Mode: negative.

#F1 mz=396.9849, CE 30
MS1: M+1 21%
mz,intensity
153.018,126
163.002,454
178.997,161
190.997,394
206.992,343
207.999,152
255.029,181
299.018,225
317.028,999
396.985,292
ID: Ion formula probably C15H9O11S-. RT = 22 s.
Possible structures for C15H10O11S [M-H]- (probability): O=c1c(O)c(-c2cc(O)c(O)c(OS(=O)(=O)O)c2)oc2cc(O)cc(O)c12: 11%; O=c1c(O)c(-c2cc(O)c(O)c(O)c2)oc2c(S(=O)(=O)O)c(O)cc(O)c12: 7%; O=c1c(OS(=O)(=O)O)c(-c2cc(O)c(O)c(O)c2)oc2cc(O)cc(O)c12: 5%; not listed: 77%
Peak formulas, by exact mass: 153.018 C7H5O4-; 317.028 C15H9O8-; 396.985 C15H9O11S- precursor

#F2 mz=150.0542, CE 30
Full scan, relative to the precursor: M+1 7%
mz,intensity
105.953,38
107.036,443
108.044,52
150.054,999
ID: Likely Acetaminophen, CC(=O)Nc1ccc(O)cc1 (C8H9NO2, [M-H]-). A better scan would help confirm this. RT = 25 s.
Possible structures for C8H9NO2 [M-H]- (probability): Acetaminophen, CC(=O)Nc1ccc(O)cc1: 79%; 5-(2-oxopropyl)-1H-pyridin-2-one, CC(=O)Cc1ccc(=O)[nH]c1: 4%; not listed: 17%
Peak formulas, by exact mass: 107.036 C6H5NO-•; 108.044 C6H6NO-; 150.054 C8H8NO2- precursor

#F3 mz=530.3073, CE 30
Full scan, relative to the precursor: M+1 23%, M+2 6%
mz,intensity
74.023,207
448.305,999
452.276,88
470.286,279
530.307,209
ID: Neutral losses: C2H4O2 to 470.286. Tentative formulas, best first: C30H44NO7- 0.09. RT = 27 s

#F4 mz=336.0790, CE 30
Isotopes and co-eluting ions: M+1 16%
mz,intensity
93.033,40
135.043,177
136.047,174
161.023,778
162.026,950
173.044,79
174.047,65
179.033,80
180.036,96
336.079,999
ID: Ion formula probably C16H15O8-. What was isolated is the M+1 isotope of that ion. RT = 28 s

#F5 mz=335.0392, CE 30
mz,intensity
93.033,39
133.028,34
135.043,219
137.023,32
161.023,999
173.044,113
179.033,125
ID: Ion formula probably C15H11O9-. The spectrum may be mixed. RT = 29 s.
Peak formulas, by exact mass: 135.043 C8H7O2-; 161.023 C9H5O3-; 179.033 C9H7O4-

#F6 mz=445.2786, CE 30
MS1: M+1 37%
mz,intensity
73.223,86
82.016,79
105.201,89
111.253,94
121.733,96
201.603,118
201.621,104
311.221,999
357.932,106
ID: Ion formula probably C23H41O8-. RT = 39 s.
Peak formulas, by exact mass: 311.221 C18H31O4-

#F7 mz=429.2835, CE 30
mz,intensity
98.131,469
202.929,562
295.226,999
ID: Ion formula probably C23H41O7-. Much of the strong signal is not assigned to this ion. The spectrum may be mixed. RT = 46 s

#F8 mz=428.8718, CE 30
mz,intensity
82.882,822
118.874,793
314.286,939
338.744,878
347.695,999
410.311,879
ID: Reads as inorganic or metal-containing ion. RT = 50 s

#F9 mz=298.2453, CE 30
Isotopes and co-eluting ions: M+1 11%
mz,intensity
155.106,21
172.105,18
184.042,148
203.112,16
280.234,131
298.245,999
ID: Ion formula probably C18H33O3-. What was isolated is the M+1 isotope of that ion. RT = 55 s

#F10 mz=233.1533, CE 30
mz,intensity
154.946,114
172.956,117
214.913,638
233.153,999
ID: Ion formula probably C15H21O2-. This spectrum alone may not be enough to confirm it. The spectrum may be mixed. RT = 62 s

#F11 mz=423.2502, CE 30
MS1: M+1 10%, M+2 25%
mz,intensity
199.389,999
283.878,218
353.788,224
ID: Ion formula probably C20H40O7P-. This ion alone may not settle the call. Much of the strong signal is not assigned to this ion. RT = 67 s

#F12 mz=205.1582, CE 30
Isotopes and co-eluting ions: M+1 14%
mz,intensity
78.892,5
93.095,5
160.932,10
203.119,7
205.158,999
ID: Ion formula probably C14H21O-. RT = 83 s

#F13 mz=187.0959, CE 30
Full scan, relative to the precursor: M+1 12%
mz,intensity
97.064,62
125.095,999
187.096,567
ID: [M-H]- of C9H16O4; best candidate, uncertain: Azelaic acid, O=C(O)CCCCCCCC(=O)O. Class: Fatty Acyls. RT = 85 s.
Possible structures for C9H16O4 [M-H]- (probability): Azelaic acid, O=C(O)CCCCCCCC(=O)O: 57%; not listed: 43%
Peak formulas, by exact mass: 97.064 C6H9O-; 125.095 C8H13O-; 187.096 C9H15O4- precursor

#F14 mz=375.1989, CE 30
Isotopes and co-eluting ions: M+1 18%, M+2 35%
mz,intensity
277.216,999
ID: Ion formula probably C18H31O8-. This ion alone may not settle the call. Much of the strong signal is not assigned to this ion. RT = 89 s

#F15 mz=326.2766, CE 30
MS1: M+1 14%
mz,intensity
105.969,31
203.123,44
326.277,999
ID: Ion formula probably C20H37O3-. What was isolated is the M+1 isotope of that ion. RT = 94 s

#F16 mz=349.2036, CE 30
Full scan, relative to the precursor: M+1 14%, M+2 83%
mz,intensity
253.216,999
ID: Ion formula C20H29O5-; adduct and structure open. A better scan would help confirm this. RT = 100 s

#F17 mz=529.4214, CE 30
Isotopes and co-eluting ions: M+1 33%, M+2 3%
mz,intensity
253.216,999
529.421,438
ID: Likely formula C32H60O4 ([M+Na-2H]-, ion C32H58NaO4-). This ion alone may not settle the call. RT = 101 s.
Peak formulas, by exact mass: 253.216 C16H29O2-; 529.421 C32H58NaO4- precursor

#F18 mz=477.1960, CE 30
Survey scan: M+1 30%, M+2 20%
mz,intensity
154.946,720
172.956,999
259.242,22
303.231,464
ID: Tentative formulas, best first: C25H35O5P2- 0.13. RT = 108 s

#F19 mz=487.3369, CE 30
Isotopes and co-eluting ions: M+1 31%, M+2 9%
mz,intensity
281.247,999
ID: Tentative formulas, best first: C25H47N2O7- 0.26. RT = 132 s

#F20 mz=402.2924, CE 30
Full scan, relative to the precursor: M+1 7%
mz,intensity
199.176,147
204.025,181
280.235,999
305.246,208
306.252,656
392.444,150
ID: Ion formula probably C22H41O6-. What was isolated is the M+1 isotope of that ion. RT = 134 s

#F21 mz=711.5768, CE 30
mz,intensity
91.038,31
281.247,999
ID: Ion formula probably C42H79O8-. RT = 163 s.
Peak formulas, by exact mass: 281.247 C18H33O2-

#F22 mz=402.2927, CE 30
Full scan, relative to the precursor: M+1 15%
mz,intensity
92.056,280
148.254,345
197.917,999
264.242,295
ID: Ion formula probably C22H41O6-. What was isolated is the M+1 isotope of that ion. RT = 170 s

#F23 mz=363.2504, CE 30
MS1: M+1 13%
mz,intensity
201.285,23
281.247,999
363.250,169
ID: Ion formula probably C20H36NaO4-. This ion alone may not settle the call. RT = 173 s.
Peak formulas, by exact mass: 281.247 C18H33O2-; 363.250 C20H36NaO4- precursor

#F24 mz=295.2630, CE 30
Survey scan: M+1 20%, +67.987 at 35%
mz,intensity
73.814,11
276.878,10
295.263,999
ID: Ion formula probably C19H35O2-. A better scan would help confirm this. RT = 177 s

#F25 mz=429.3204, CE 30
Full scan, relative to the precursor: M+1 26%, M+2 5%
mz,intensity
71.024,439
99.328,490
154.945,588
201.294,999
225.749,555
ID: Ion formula probably C24H45O6-. Much of the strong signal is not assigned to this ion. RT = 189 s

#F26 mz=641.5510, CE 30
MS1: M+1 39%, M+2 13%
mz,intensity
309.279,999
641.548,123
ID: Likely formula C40H76O4 ([M+Na-2H]-, ion C40H74NaO4-). This ion alone may not settle the call. RT = 196 s.
Peak formulas, by exact mass: 309.279 C20H37O2-; 641.548 C40H74NaO4- precursor

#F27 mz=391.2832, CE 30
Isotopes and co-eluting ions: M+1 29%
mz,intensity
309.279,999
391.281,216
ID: Ion formula probably C24H39O4-. RT = 197 s.
Peak formulas, by exact mass: 309.279 C20H37O2-; 391.281 C24H39O4- precursor

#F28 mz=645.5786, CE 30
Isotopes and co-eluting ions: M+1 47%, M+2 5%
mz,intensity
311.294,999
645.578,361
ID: Ion formula probably C42H77O4-. RT = 226 s.
Possible structures for C42H78O4 [M-H]- (probability): 9-icosanoyloxydocosa-13,16-dienoic acid, CCCCCC=CCC=CCCCC(CCCCCCCC(=O)O)OC(=O)CCCCCCCCCCCCCCCCCCC: 21%; not listed: 79%
Peak formulas, by exact mass: 311.294 C20H39O2-; 645.578 C42H77O4- precursor

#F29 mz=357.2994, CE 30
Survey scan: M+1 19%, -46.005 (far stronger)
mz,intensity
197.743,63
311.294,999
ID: Ion formula C21H41O4-; adduct and structure open. RT = 226 s.
Peak formulas, by exact mass: 311.294 C20H39O2-

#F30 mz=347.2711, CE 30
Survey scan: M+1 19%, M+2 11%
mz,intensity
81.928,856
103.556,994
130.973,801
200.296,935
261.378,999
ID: Ion formula probably C20H40ClO2-. This ion alone may not settle the call. Much of the strong signal is not assigned to this ion. RT = 228 s

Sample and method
Sample origin: Homo sapiens
Mass spectrometer: Thermo Q Exactive Plus Orbitrap
Method: CSH, negative mode
Time: time point 8
Material: jejunum lumen supernatant
Sample metadata: factor: Time point 8
Study: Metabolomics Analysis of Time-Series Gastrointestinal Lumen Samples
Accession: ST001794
